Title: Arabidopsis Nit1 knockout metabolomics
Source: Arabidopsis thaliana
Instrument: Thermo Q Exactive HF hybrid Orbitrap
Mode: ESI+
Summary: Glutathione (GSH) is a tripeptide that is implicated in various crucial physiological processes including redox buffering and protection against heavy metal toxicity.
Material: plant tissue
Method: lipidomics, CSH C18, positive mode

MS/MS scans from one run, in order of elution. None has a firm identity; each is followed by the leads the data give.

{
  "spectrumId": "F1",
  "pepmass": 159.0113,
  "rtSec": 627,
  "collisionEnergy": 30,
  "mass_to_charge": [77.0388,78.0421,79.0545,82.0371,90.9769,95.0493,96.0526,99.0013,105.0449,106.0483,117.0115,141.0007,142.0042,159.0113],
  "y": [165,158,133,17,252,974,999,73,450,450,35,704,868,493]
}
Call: Losses from the precursor: H2O to 141.0007, SO3 to 79.0545. The ion is C6H7O3S+. Some main peaks are unassigned, so the spectrum may be mixed.

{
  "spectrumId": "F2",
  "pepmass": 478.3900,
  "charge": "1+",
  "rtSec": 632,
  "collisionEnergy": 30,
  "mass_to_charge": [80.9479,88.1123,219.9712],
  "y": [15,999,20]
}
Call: The ion is C29H52NO4+. Likely class: Steroids and steroid derivatives. Confidence 0.91.

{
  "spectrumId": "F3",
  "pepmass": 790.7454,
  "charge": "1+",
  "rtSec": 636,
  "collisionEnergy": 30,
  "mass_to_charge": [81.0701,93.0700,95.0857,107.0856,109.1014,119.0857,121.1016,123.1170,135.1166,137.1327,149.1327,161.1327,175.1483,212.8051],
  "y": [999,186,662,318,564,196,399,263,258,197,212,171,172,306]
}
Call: Best ion formula, uncertain: C54H96NO2+. Confidence 0.59.

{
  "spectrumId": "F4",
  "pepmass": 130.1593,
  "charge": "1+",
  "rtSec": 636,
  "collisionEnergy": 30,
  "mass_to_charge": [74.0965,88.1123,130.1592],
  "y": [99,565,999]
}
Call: Losses from the precursor: C3H6 to 88.1123, C4H8 to 74.0965. The ion is C8H20N+. Likely class: Organonitrogen compounds. Confidence 1.00.

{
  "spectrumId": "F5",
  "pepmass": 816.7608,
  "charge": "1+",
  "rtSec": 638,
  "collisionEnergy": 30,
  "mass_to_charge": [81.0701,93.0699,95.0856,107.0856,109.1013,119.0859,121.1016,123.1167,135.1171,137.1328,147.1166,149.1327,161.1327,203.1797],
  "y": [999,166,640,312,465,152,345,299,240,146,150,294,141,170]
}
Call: Small ions: 109.1013 C8H13+, 95.0856 C7H11+, 81.0701 C6H9+.

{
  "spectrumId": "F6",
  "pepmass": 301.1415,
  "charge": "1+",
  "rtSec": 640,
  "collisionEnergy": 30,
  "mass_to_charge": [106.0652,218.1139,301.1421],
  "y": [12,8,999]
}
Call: Best ion formula, uncertain: C16H22NaO4+. This scan alone may not settle the call.

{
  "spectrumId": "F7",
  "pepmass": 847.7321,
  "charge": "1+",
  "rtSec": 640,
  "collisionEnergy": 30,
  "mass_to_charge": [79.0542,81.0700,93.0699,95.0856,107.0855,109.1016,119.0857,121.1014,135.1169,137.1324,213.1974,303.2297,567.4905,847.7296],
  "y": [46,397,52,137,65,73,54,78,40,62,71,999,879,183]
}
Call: Small ions: 121.1014 C9H13+, 95.0856 C7H11+, 81.0700 C6H9+.

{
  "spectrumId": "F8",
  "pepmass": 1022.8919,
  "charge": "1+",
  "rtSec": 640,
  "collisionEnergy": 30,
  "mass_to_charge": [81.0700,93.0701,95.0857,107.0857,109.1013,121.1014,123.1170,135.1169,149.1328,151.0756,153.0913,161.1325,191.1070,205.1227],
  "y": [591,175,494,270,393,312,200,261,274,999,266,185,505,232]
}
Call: Small ions: 151.0756 C9H11O2+, 95.0857 C7H11+, 81.0700 C6H9+.

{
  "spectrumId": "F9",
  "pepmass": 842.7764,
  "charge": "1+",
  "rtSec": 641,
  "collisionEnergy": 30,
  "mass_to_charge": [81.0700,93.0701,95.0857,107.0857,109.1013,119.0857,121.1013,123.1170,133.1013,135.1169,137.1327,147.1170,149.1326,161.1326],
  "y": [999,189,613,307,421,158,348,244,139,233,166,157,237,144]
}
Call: Best ion formula, uncertain: C58H100NO2+. Confidence 0.58.

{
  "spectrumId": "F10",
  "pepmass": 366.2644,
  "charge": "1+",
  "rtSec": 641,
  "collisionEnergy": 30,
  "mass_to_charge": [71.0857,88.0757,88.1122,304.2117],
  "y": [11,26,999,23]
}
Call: Best ion formula, uncertain: C21H36NO4+. Confidence 0.68.

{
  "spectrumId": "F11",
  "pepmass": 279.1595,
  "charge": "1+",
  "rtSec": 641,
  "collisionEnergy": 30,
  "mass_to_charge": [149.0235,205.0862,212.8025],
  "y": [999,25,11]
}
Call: Tentatively Dibutyl phthalate, CCCCOC(=O)c1ccccc1C(=O)OCCCC or a related isomer (C16H22O4, [M+H]+). Likely class: Benzene and substituted derivatives. Confidence 0.52.
Structure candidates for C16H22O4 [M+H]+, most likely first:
  Dibutyl phthalate, CCCCOC(=O)c1ccccc1C(=O)OCCCC: 47%
  Diisobutyl phthalate, CC(C)COC(=O)c1ccccc1C(=O)OCC(C)C: 5%
  Octyl hydrogen phthalate, CCCCCCCCOC(=O)c1ccccc1C(=O)O: 5%
  not listed: 43%

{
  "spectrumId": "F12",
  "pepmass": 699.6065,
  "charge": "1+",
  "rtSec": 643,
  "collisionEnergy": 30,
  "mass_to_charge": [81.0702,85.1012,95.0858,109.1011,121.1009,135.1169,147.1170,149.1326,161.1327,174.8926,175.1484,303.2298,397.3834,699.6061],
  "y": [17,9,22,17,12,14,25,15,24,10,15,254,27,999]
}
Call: [M+Na]+ of C47H80O2; probably SE 29:1/18:2, CCCCCC=CCC=CCCCCCCCC(=O)OC1CCC2(C)C(=CCC3C2CCC2(C)C(C(C)CCC(CC)C(C)C)CCC32)C1 or a near isomer. Likely class: Steroids and steroid derivatives. Confidence 0.80.
Structure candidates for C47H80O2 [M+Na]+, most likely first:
  SE 29:1/18:2, CCCCCC=CCC=CCCCCCCCC(=O)OC1CCC2(C)C(=CCC3C2CCC2(C)C(C(C)CCC(CC)C(C)C)CCC32)C1: 80%
  not listed: 20%

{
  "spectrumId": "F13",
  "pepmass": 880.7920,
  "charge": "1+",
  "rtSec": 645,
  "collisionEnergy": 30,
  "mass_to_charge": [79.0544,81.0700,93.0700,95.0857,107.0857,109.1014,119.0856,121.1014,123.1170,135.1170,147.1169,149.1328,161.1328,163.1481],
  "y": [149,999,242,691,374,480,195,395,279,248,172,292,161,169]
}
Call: Small ions: 109.1014 C8H13+, 95.0857 C7H11+, 81.0700 C6H9+.

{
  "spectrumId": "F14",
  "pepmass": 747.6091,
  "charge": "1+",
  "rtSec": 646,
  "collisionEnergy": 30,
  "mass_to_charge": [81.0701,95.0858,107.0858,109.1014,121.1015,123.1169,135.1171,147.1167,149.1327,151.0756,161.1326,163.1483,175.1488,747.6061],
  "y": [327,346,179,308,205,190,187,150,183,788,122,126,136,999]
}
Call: Small ions: 151.0756 C9H11O2+, 95.0858 C7H11+, 81.0701 C6H9+. Tentative formulas, best first: C53H79O2+ (100% of fragment height). If right, neutral C53H78O2, [M+H]+.

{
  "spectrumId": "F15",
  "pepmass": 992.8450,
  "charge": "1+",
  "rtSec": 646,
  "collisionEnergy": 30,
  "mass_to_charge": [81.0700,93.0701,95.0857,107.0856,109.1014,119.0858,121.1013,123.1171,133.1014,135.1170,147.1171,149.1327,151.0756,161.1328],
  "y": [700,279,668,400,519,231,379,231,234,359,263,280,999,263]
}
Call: Small ions: 151.0756 C9H11O2+, 95.0857 C7H11+, 81.0700 C6H9+.

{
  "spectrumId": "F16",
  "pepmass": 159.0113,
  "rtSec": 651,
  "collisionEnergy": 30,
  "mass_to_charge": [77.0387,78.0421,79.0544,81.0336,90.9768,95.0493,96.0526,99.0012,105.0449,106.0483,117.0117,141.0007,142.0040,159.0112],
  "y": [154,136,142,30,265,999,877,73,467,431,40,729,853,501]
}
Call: Losses from the precursor: H2O to 141.0007, SO3 to 79.0544. [M+H]+ of C6H6O3S: Benzenesulfonic acid, O=S(=O)(O)c1ccccc1. Some main peaks are unassigned, so the spectrum may be mixed.

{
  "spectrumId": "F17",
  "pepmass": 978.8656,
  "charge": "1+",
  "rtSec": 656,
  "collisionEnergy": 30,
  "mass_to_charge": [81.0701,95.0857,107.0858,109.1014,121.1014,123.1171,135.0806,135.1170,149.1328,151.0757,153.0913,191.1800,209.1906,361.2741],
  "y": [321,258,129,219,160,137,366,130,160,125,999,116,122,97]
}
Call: Small ions: 153.0913 C9H13O2+, 135.0806 C9H11O+, 81.0701 C6H9+.

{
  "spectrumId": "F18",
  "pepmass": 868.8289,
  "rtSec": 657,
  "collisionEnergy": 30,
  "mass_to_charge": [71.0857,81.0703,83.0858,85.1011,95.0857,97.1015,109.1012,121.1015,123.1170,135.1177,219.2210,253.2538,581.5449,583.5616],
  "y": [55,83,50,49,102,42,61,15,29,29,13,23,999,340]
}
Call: Small ions: 109.1012 C8H13+, 95.0857 C7H11+, 81.0703 C6H9+.

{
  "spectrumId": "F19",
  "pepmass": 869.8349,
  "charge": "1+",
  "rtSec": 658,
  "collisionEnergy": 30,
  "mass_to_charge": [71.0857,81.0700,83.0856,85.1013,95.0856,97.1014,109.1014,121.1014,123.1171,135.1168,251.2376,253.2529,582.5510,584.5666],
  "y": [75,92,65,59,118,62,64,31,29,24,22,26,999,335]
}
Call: Small ions: 95.0856 C7H11+, 81.0700 C6H9+, 71.0857 C5H11+.

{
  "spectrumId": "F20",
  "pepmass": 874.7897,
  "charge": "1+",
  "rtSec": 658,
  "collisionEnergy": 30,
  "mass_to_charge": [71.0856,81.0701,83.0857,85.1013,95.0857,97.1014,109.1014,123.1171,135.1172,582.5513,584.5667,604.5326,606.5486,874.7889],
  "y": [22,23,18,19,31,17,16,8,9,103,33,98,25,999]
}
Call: Small ions: 95.0857 C7H11+, 81.0701 C6H9+, 71.0856 C5H11+.

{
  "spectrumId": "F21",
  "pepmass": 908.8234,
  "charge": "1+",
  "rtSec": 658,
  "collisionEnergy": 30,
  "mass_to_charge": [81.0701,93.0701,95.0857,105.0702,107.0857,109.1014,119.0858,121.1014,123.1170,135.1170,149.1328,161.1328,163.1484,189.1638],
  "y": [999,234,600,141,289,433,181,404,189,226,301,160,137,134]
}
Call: C63H106NO2+; most likely C63H102O2 as [M+NH4]+. No structure assigned. Confidence 0.72.
Structure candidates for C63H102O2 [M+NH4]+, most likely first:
  CCC=CCC=CCC=CCCCCCCCC(=O)OCC=C(C)CCC=C(C)CCC=C(C)CCC=C(C)CCC=C(C)CCC=C(C)CCC=C(C)CCC=C(C)CCC=C(C)C: 10%
  not listed: 90%

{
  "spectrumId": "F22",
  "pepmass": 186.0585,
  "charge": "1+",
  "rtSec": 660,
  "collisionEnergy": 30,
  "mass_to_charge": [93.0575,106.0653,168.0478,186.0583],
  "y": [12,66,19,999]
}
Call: Losses from the precursor: H2O to 168.0478. Best ion formula, uncertain: C8H12NO2S+. The call may need more than this one scan. Confidence 0.81.

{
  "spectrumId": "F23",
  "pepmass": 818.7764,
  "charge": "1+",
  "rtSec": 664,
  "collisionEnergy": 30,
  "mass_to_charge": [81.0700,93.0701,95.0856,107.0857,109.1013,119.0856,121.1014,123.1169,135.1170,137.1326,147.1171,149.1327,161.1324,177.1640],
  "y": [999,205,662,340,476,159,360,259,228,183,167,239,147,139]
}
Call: Small ions: 109.1013 C8H13+, 95.0856 C7H11+, 81.0700 C6H9+.

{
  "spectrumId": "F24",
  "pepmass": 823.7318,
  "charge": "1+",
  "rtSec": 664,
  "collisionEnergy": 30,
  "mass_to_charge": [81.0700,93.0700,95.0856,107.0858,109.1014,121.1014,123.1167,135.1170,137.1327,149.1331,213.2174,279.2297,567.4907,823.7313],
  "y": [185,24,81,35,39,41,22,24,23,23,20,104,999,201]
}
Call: Small ions: 95.0856 C7H11+, 81.0700 C6H9+.

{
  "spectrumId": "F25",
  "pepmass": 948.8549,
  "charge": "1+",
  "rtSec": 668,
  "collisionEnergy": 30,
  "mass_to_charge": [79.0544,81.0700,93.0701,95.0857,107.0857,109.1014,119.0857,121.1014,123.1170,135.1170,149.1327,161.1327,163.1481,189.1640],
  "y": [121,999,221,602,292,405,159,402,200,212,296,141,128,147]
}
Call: Small ions: 109.1014 C8H13+, 95.0857 C7H11+, 81.0700 C6H9+.

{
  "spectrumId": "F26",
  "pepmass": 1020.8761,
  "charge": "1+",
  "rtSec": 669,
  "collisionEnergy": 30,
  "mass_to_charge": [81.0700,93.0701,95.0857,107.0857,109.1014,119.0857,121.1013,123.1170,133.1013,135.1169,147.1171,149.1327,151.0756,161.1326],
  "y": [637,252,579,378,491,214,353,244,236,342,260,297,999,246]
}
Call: Small ions: 151.0756 C9H11O2+, 95.0857 C7H11+, 81.0700 C6H9+.

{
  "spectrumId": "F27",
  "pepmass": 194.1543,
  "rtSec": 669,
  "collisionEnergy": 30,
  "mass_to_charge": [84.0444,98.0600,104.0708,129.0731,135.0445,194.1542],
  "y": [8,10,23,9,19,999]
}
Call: Best ion formula, uncertain: C12H20NO+. The call may need more than this one scan.

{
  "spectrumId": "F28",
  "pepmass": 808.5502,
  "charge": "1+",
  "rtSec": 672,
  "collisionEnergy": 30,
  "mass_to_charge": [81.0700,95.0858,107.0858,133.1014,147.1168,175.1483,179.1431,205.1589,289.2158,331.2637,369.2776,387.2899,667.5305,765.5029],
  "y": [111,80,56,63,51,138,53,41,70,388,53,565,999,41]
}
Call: Losses from the precursor: C2H8NO4P to 667.5305. Best ion formula, uncertain: C45H79NO9P+. Confidence 0.88.

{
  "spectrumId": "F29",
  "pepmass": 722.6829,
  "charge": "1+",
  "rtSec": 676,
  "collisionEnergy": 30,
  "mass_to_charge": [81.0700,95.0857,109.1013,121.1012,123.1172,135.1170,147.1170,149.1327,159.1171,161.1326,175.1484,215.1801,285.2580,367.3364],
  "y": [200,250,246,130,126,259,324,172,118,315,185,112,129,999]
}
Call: A weak lead: CE 22:2, C49H84O2, [M+NH4]+. Confidence 0.96.
